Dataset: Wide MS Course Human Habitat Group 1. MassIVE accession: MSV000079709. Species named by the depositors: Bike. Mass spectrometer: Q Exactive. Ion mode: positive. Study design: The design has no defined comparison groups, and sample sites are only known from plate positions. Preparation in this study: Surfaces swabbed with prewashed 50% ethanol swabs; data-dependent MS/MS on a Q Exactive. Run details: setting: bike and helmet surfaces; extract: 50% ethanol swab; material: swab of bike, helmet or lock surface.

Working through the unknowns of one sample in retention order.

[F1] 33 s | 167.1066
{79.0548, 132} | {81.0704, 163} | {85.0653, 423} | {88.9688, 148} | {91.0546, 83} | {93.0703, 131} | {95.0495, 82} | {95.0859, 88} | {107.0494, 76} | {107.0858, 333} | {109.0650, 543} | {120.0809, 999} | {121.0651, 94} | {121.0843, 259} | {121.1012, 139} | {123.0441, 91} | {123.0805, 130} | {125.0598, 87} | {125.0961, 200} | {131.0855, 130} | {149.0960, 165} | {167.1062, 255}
Precursor loses 2 H2O to 131.0855, C2H4O2 to 107.0858. By mass alone: 125.0598 C7H9O2+, 123.0441 C7H7O2+, 121.0651 C8H9O+, 120.0809 C8H10N+, 109.0650 C7H9O+, 107.0858 C8H11+, 107.0494 C7H7O+, 95.0859 C7H11+, 95.0495 C6H7O+, 93.0703 C7H9+, 91.0546 C7H7+, 85.0653 C5H9O+, 81.0704 C6H9+, 79.0548 C6H7+. Commonly read as 120.0809 (phenylalanine immonium), though other structures fit.

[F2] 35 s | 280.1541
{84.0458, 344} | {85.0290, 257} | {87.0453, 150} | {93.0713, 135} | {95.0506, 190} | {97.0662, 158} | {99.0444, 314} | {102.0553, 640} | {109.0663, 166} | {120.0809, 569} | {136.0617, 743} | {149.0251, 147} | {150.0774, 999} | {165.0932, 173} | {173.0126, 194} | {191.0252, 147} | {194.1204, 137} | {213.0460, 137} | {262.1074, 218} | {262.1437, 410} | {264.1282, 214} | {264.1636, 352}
Precursor loses H2O to 262.1437. By mass alone: 150.0774 C6H8N5+, 136.0617 C5H6N5+, 120.0809 C8H10N+, 102.0553 C4H8NO2+, 99.0444 C5H7O2+, 85.0290 C4H5O2+. Commonly read as 136.0617 (protonated adenine), 120.0809 (phenylalanine immonium), though other structures fit.

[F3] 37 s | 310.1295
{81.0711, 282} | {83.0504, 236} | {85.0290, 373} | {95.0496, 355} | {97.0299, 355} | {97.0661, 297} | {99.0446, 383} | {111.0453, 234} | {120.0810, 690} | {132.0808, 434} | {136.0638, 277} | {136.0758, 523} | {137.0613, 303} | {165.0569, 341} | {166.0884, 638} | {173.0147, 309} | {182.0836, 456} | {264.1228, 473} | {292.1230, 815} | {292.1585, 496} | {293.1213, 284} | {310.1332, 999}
By mass alone: 136.0758 C8H10NO+, 132.0808 C9H10N+, 120.0810 C8H10N+, 99.0446 C5H7O2+, 95.0496 C6H7O+, 85.0290 C4H5O2+. Commonly read as 136.0758 (tyrosine immonium), 120.0810 (phenylalanine immonium), though other structures fit.

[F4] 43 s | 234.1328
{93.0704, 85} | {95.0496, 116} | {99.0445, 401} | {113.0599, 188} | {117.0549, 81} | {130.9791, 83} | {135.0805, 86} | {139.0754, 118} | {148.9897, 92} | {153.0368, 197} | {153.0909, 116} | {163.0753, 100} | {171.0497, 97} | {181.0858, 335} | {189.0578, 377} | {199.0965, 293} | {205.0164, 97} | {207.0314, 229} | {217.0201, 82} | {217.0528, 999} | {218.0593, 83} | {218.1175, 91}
Best ion formula, uncertain: C10H20NO5+. Another ion of the same compound would help confirm this. Much of the strong signal is not assigned to this ion.

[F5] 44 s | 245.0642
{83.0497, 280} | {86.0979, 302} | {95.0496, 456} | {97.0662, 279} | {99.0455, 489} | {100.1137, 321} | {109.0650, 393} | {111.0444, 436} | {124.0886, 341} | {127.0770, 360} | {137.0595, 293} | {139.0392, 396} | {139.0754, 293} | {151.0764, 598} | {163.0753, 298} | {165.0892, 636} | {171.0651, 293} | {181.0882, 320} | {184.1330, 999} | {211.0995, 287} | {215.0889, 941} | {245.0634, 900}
Precursor loses C2H2O3 to 171.0651. By mass alone: 139.0392 C7H7O3+, 111.0444 C6H7O2+, 109.0650 C7H9O+, 95.0496 C6H7O+, 83.0497 C5H7O+.

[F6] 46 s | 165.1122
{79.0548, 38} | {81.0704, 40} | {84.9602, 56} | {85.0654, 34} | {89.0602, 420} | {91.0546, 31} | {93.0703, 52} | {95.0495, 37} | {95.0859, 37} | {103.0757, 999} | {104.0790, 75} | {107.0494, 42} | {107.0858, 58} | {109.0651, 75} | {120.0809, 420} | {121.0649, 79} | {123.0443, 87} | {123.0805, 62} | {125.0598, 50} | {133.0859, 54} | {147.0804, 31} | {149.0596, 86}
By mass alone: 120.0809 C8H10N+, 103.0757 C5H11O2+, 89.0602 C4H9O2+. Commonly read as 120.0809 (phenylalanine immonium), 89.0602 (polyethylene glycol unit), though other structures fit.

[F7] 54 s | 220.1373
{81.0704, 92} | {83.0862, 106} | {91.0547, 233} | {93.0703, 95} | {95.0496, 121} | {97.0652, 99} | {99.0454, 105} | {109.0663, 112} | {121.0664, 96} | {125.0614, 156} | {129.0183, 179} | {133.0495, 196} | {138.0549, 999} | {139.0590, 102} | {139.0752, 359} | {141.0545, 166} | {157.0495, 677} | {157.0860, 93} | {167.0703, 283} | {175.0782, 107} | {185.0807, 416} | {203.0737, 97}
By mass alone: 83.0862 C6H11+.

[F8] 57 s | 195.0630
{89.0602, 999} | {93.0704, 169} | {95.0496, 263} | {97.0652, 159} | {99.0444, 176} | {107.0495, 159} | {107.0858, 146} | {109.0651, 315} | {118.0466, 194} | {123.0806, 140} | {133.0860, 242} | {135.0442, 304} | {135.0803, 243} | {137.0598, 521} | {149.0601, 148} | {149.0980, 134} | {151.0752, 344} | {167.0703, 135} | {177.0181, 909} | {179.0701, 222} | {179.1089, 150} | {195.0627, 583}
By mass alone: 109.0651 C7H9O+, 99.0444 C5H7O2+, 97.0652 C6H9O+, 95.0496 C6H7O+, 93.0704 C7H9+, 89.0602 C4H9O2+. Commonly read as 89.0602 (polyethylene glycol unit), though other structures fit.

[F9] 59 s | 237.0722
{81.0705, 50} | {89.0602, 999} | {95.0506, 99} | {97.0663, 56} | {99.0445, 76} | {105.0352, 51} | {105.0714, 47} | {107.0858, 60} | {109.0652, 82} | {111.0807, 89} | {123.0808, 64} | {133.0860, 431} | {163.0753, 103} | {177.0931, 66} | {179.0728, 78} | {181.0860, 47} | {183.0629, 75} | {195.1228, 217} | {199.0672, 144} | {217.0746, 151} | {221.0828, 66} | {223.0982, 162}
Best ion formula, uncertain: C10H14NaO5+. Another ion of the same compound would help confirm this.
Annotated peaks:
- 183.0629 = C7H12NaO4+
- 163.0753 = C10H11O2+
- 111.0807 = C7H11O+
- 109.0652 = C7H9O+
- 107.0858 = C8H11+
- 99.0445 = C5H7O2+
- 89.0602 = C4H9O2+
- 81.0705 = C6H9+

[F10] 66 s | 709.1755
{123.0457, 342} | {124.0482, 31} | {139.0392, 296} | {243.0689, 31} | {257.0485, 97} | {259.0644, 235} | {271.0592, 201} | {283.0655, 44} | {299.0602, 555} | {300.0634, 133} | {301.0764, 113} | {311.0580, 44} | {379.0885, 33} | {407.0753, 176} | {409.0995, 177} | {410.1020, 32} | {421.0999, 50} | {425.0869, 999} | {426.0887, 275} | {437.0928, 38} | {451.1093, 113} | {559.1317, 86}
Tentatively Epicatechin-(2alpha->7,4alpha->8)-epicatechin 3-arabinoside, Oc1cc(O)c2c(c1)OC1(c3ccc(O)c(O)c3)Oc3cc(O)c4c(c3C2C1OC1OCC(O)C(O)C1O)OC(c1ccc(O)c(O)c1)C(O)C4 or a related isomer (C35H32O16, [M+H]+). Class: Flavonoids.
Annotated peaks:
- 559.1317 = C23H27O16+
- 451.1093 = C17H23O14+
- 425.0869 = C22H17O9+
- 407.0753 = C22H15O8+
- 301.0764 = C9H17O11+
- 299.0602 = C9H15O11+
- 283.0655 = C9H15O10+
- 139.0392 = C7H7O3+
Structure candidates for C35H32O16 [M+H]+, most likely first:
- Epicatechin-(2alpha->7,4alpha->8)-epicatechin 3-arabinoside, Oc1cc(O)c2c(c1)OC1(c3ccc(O)c(O)c3)Oc3cc(O)c4c(c3C2C1OC1OCC(O)C(O)C1O)OC(c1ccc(O)c(O)c1)C(O)C4: 41%
- Oc1cc(O)c2c(c1)OC1(c3ccc(O)c(O)c3)Oc3cc(O)c4c(c3C2C1O)OC(c1ccc(O)c(O)c1)C(OC1OCC(O)C(O)C1O)C4 (in silico): 6%
- something else: 53%

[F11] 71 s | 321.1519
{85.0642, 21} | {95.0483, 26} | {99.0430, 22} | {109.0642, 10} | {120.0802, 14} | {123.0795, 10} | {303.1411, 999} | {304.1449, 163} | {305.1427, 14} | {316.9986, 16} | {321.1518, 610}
Precursor loses H2O to 303.1411. Ranked ion formulas (unconfirmed): C18H25O3S+, score 0.34.

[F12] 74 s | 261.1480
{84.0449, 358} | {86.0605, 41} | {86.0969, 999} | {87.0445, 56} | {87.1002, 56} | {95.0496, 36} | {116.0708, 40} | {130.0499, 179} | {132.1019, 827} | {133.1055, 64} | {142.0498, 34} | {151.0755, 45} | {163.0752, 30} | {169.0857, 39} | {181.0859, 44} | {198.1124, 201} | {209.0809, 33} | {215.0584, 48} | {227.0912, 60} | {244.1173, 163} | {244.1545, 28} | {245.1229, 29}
By mass alone: 87.0445 C4H7O2+, 86.0969 C5H12N+, 84.0449 C4H6NO+. Commonly read as 86.0969 (leucine or isoleucine immonium), 84.0449 (glutamate or glutamine fragment), though other structures fit.

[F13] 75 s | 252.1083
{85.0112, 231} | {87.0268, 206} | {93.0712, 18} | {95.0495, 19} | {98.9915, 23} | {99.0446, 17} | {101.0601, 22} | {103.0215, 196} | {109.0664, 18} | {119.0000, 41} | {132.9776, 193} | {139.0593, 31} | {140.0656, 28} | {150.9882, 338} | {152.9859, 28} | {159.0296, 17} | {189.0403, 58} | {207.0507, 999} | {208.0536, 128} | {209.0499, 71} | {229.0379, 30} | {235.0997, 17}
Precursor loses C2H7N to 207.0507. Ranked ion formulas (unconfirmed): C10H22NO2S2+, score 0.20.

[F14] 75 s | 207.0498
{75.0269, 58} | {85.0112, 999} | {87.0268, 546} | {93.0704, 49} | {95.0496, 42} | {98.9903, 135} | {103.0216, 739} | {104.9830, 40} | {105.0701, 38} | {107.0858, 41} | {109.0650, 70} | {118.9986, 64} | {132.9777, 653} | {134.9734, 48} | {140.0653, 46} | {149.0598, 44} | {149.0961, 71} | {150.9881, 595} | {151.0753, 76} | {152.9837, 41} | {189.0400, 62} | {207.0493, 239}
Precursor loses C4H8 to 150.9881.

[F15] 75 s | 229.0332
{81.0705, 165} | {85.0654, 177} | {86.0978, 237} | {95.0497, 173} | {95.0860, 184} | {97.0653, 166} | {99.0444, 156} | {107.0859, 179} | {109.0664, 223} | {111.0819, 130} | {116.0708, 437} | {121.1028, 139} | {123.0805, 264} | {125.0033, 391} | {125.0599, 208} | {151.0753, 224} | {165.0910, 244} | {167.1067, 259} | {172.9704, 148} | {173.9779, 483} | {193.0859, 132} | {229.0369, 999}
Precursor loses C4H8 to 172.9704. By mass alone: 125.0599 C7H9O2+, 99.0444 C5H7O2+, 95.0497 C6H7O+.

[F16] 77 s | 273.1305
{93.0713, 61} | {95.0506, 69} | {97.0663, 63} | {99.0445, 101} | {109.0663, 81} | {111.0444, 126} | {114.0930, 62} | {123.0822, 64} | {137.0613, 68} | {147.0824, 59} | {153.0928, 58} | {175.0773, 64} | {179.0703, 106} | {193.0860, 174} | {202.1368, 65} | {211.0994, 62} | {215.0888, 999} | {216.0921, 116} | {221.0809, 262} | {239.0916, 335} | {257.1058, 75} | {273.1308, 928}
No annotation.

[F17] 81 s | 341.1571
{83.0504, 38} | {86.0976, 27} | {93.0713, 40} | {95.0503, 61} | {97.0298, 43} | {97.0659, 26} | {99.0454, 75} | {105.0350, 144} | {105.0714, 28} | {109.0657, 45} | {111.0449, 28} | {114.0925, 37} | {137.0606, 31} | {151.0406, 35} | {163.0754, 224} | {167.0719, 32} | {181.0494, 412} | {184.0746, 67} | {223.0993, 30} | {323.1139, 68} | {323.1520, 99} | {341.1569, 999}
Best ion formula, uncertain: C15H26NaO7+. The call may need more than this one scan.
Annotated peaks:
- 341.1569 = precursor
- 181.0494 = C9H9O4+
- 163.0754 = C10H11O2+
- 137.0606 = C8H9O2+
- 111.0449 = C6H7O2+
- 109.0657 = C7H9O+

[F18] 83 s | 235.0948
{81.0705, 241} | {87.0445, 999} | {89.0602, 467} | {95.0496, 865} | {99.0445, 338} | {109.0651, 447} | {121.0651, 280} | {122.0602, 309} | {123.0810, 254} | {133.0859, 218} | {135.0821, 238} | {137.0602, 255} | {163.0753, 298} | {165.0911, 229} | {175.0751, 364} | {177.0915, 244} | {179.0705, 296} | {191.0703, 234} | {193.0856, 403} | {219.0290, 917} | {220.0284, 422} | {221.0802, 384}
Best ion formula, uncertain: C11H16NaO4+. Another ion of the same compound would help confirm this.

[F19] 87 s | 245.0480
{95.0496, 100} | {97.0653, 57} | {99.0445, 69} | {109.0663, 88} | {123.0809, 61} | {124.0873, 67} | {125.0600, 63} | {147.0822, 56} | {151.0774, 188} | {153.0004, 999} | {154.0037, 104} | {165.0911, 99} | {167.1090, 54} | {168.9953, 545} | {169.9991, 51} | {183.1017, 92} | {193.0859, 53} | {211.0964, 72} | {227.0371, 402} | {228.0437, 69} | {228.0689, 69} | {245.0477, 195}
Best ion formula, uncertain: C10H13O5S+.
Annotated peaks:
- 245.0477 = precursor
- 227.0371 = C10H11O4S+
- 168.9953 = C7H5O3S+
- 165.0911 = C10H13O2+
- 153.0004 = C7H5O2S+
- 125.0600 = C7H9O2+
- 99.0445 = C5H7O2+
- 97.0653 = C6H9O+
- 95.0496 = C6H7O+

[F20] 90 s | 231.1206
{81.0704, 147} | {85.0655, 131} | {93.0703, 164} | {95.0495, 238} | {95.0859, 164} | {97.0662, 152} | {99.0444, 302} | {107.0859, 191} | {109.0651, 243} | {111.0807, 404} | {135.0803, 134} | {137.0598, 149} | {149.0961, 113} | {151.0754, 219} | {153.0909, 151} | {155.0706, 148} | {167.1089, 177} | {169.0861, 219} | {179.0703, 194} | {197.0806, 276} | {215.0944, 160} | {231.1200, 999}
Ion formula C9H20NaO5+; adduct and structure open. Another ion of the same compound would help confirm this.

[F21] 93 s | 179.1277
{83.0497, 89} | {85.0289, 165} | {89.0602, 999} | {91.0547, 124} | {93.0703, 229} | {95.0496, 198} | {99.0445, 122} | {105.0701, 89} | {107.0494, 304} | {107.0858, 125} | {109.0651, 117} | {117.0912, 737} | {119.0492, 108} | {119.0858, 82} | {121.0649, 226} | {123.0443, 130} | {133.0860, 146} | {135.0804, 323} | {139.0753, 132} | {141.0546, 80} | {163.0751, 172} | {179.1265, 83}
Tentatively 2-[2-(2-Ethoxyethoxy)ethoxy]ethanol, CCOCCOCCOCCO or a related isomer (C8H18O4, [M+H]+).
Annotated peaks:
- 179.1265 = precursor
- 117.0912 = C6H13O2+
- 109.0651 = C7H9O+
- 107.0858 = C8H11+
- 99.0445 = C5H7O2+
- 95.0496 = C6H7O+
- 93.0703 = C7H9+
- 91.0547 = C7H7+
- 89.0602 = C4H9O2+
- 85.0289 = C4H5O2+
- 83.0497 = C5H7O+
Structure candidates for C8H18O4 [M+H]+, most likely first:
- 2-[2-(2-Ethoxyethoxy)ethoxy]ethanol, CCOCCOCCOCCO: 26%
- something else: 74%

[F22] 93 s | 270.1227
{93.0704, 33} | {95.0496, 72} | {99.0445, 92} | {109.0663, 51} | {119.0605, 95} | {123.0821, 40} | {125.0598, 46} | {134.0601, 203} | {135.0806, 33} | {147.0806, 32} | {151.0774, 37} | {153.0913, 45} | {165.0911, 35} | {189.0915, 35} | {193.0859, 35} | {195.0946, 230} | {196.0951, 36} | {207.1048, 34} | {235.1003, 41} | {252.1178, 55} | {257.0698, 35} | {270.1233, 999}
Ion formula C15H16N3O2+; adduct and structure open. This scan alone may not settle the call.
